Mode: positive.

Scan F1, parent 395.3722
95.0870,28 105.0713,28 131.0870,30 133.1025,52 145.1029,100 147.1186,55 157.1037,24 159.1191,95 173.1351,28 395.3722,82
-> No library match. No formula scored well. Observed at 466 s.

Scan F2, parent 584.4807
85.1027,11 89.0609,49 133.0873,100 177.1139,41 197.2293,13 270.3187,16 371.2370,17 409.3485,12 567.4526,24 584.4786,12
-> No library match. No formula scored well. Losses from the precursor: NH3 to 567.4526. Observed at 470 s.

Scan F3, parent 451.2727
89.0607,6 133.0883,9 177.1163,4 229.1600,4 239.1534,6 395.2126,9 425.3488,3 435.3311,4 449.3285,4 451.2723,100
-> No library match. No formula scored well. By mass alone: 89.0607 C4H9O2+. Observed at 473 s.

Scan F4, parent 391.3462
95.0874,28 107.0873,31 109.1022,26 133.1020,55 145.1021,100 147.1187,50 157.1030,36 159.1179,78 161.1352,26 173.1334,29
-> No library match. No formula scored well. By mass alone: 173.1334 C13H17+, 159.1179 C12H15+, 145.1021 C11H13+, 133.1020 C10H13+, 109.1022 C8H13+. Observed at 477 s.

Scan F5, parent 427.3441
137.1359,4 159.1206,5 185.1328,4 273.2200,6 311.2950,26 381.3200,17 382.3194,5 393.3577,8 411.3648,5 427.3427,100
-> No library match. No formula scored well. Losses from the precursor: H2S to 393.3577. Observed at 479 s.

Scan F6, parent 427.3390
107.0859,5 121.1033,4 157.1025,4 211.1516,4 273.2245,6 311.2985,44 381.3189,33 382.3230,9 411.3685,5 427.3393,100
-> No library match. No formula scored well. By mass alone: 107.0859 C8H11+. Observed at 480 s.

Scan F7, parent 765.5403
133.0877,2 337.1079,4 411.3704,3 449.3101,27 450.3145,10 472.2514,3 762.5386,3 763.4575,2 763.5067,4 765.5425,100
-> Best ion formula, uncertain: C42H79NaO8P+. Another ion of the same compound would help confirm this. Observed at 480 s.

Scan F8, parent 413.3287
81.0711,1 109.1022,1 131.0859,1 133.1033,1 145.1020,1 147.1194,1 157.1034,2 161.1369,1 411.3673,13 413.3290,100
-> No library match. No formula scored well. By mass alone: 145.1020 C11H13+, 131.0859 C10H11+, 109.1022 C8H13+. Observed at 482 s.

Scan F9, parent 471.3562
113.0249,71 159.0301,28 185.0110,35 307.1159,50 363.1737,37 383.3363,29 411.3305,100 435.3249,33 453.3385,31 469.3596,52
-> Best ion formula, uncertain: C29H47N2O3+. A better scan would help confirm this. Observed at 484 s.

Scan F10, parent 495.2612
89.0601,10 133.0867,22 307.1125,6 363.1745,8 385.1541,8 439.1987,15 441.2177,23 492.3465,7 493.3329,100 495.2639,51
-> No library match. No formula scored well. Losses from the precursor: C4H8 to 439.1987. By mass alone: 133.0867 C6H13O3+, 89.0601 C4H9O2+. Observed at 485 s.

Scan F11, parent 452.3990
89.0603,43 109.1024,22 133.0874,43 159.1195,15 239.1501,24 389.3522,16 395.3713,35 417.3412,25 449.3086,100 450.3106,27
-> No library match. No formula scored well. By mass alone: 89.0603 C4H9O2+. Observed at 488 s.

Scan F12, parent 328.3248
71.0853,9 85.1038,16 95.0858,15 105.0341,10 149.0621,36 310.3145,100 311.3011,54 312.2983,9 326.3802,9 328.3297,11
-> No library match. No formula scored well. Losses from the precursor: H2O to 310.3145. By mass alone: 95.0858 C7H11+, 71.0853 C5H11+. Observed at 491 s.

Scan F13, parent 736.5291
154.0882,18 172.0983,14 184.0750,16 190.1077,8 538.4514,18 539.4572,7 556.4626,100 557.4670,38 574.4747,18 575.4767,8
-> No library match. Tentative formulas, best first: C40H76NNaO7P+ 0.09. Losses from the precursor: C6H10O5 to 574.4747. Observed at 498 s.

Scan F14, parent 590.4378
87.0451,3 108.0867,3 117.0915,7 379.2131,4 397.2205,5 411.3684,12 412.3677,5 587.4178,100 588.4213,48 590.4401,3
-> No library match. Tentative formulas, best first: C30H60N3O8+ 0.13. By mass alone: 117.0915 C6H13O2+. Observed at 503 s.

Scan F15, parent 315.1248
105.0340,33(C7H5O+) 106.0359,2 149.0606,100(C9H9O2+ (loss of C9H10O3)) 150.0635,10 313.2104,1
-> Likely Diethylene glycol dibenzoate, O=C(OCCOCCOC(=O)c1ccccc1)c1ccccc1 or a close isomer (C18H18O5, [M+H]+). Estimated probability 0.89. Observed at 505 s.
Candidates for C18H18O5 [M+H]+, with the chance of each: Diethylene glycol dibenzoate, O=C(OCCOCCOC(=O)c1ccccc1)c1ccccc1 (42%) | none of these (58%)

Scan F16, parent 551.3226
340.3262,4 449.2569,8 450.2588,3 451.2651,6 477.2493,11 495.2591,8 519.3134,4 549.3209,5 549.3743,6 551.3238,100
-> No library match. No formula scored well. Losses from the precursor: C4H8 to 495.2591. Observed at 508 s.

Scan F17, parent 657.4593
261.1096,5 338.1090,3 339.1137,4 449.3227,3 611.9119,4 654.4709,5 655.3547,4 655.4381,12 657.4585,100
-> Best ion formula, uncertain: C34H66NaO10+. A better scan would help confirm this. Observed at 513 s.

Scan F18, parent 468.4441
102.0930,14 311.2967,50(C20H39O2+ (loss of C9H19NO)) 312.3012,12 328.3231,13(C20H42NO2+ (loss of C9H16O)) 329.3261,5 368.3548,100(C23H46NO2+ (loss of C6H12O)) 369.3585,15 370.3619,4 465.3329,6 468.4450,63(C29H58NO3+ precursor)
-> [M+H]+ of C29H57NO3; a weak lead is CCCCCCCCCCCCCCCCCC(=O)OCCN1C(C)(C)CC(O)CC1(C)C or something close to it. Estimated probability 0.69. Observed at 520 s.
Candidates for C29H57NO3 [M+H]+, with the chance of each: CCCCCCCCCCCCCCCCCC(=O)OCCN1C(C)(C)CC(O)CC1(C)C (69%) | none of these (31%)

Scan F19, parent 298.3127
102.0916,5(C5H12NO+ (loss of C14H28)) 256.2639,32(C16H34NO+ (loss of C3H6)) 257.2688,7 298.3123,100(C19H40NO+ precursor)
-> Likely 3-methylbutan-1-amine tetradecanoyl chloride, CCCCCCCCCCCCCC(=O)NCCC(C)C or a close isomer (C19H39NO, [M+H]+). A better scan would help confirm this. Estimated probability 0.76. Observed at 524 s.

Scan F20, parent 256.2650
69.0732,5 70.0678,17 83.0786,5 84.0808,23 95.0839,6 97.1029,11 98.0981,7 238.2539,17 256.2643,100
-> Best ion formula, uncertain: C16H34NO+. A better scan would help confirm this. Observed at 525 s.

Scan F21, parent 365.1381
95.0864,43(C7H11+) 105.0700,22(C8H9+) 131.0857,28(C10H11+) 133.1020,31(C10H13+) 145.1025,73 147.1178,39(C11H15+) 157.1023,26(C12H13+) 159.1180,78(C12H15+) 173.1335,22 365.1391,100(C22H21O5+ precursor)
-> Best ion formula, uncertain: C22H21O5+. Estimated probability 0.64. Observed at 525 s.

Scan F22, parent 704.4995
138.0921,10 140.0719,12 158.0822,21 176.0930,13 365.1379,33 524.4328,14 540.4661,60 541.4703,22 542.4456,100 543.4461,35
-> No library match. No formula scored well. Losses from the precursor: C6H10O5 to 542.4456. By mass alone: 158.0822 C7H12NO3+, 138.0921 C8H12NO+. Observed at 525 s.

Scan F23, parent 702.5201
138.0921,17(C8H12NO+) 156.1027,17(C8H14NO2+) 174.1137,11(C8H16NO3+) 365.1390,17 522.4557,23 540.4661,100(C32H62NO5+ (loss of C6H10O5)) 541.4699,37 542.4458,36 543.4509,10 702.5176,17(C38H72NO10+ precursor)
-> Tentatively the lipid HexCer 32:2;O4 (C38H71NO10, [M+H]+). Estimated probability 0.59. Observed at 527 s.

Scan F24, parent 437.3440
123.1176,1(C9H15+) 133.1020,2(C10H13+) 135.1178,2(C10H15+) 149.0968,2(C10H13O+) 177.1646,1(C13H21+) 189.1647,1(C14H21+) 235.1714,2 287.2398,4 419.3309,3(C30H43O+ (loss of H2O)) 437.3440,100(C30H45O2+ precursor)
-> Best ion formula, uncertain: C30H45O2+. Estimated probability 0.52. Observed at 535 s.

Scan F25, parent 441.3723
95.0863,4(C7H11+) 109.1018,3(C8H13+) 135.1167,5(C10H15+) 149.0957,6(C10H13O+) 177.1646,3(C13H21+) 189.1637,4(C14H21+) 233.1894,5(C16H25O+) 235.1681,6 287.2371,11(C20H31O+ (loss of C10H18O)) 441.3730,100(C30H49O2+ precursor)
-> [M+H]+ of C30H48O2, probably 11-oxo-alpha-amyrin, CC1CCC2(C)CCC3(C)C(=CC(=O)C4C5(C)CCC(O)C(C)(C)C5CCC43C)C2C1C. Likely class: Prenol lipids. Estimated probability 0.72. Observed at 538 s.
Candidates for C30H48O2 [M+H]+, with the chance of each: 11-oxo-alpha-amyrin, CC1CCC2(C)CCC3(C)C(=CC(=O)C4C5(C)CCC(O)C(C)(C)C5CCC43C)C2C1C (72%) | 11-oxo-beta-amyrin, CC1(C)CCC2(C)CCC3(C)C(=CC(=O)C4C5(C)CCC(O)C(C)(C)C5CCC43C)C2C1 (16%) | none of these (12%)

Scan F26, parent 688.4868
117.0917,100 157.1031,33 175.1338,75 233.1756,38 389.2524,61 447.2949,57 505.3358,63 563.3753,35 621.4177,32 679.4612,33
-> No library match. No formula scored well. By mass alone: 117.0917 C6H13O2+. Observed at 541 s.

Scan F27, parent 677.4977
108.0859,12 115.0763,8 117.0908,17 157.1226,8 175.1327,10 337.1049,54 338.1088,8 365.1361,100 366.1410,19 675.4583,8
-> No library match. No formula scored well. By mass alone: 115.0763 C6H11O2+. Observed at 542 s.

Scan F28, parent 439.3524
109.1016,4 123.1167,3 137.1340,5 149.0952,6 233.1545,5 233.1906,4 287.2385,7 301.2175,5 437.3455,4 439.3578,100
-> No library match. No formula scored well. By mass alone: 123.1167 C9H15+, 109.1016 C8H13+. Observed at 547 s.

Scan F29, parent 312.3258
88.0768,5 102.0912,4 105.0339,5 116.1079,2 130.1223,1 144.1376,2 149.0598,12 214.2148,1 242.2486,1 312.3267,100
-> Best ion formula, uncertain: C20H42NO+. Observed at 548 s.

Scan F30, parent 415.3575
81.0703,12(C6H9+) 95.0865,11(C7H11+) 109.1006,10(C8H13+) 135.1159,9 147.1181,9 159.1180,16(C12H15+) 175.1111,21(C12H15O+) 397.3457,27(C28H45O+ (loss of H2O)) 398.3491,11 415.3570,100(C28H47O2+ precursor)
-> Ion C28H47O2+, likely [M+H]+ of C28H46O2; structure open. A better scan would help confirm this. Estimated probability 0.78. Observed at 551 s.
Candidates for C28H46O2 [M+H]+, with the chance of each: 7-Ketocampesterol, CC(C)C(C)CCC(C)C1CCC2C3C(=O)C=C4CC(O)CCC4(C)C3CCC12C (16%) | CCC(CCCC1CCC2C3C(=O)C=C4CC(O)CCC4(C)C3CCC12C)C(C)C (9%) | CC(CCCC(C)(C)C)C1CCC2C3C(=O)C=C4CC(O)CCC4(C)C3CCC12C (6%) | none of these (69%)

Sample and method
Source: Homo sapiens
Mass spectrometer: maXis
Preparation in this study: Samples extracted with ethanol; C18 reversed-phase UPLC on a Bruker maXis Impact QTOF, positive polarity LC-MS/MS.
Method: C18 RP-UPLC maXis Impact positive mode
Clinical group: healthy late preterm infant
Material: feces
Accession: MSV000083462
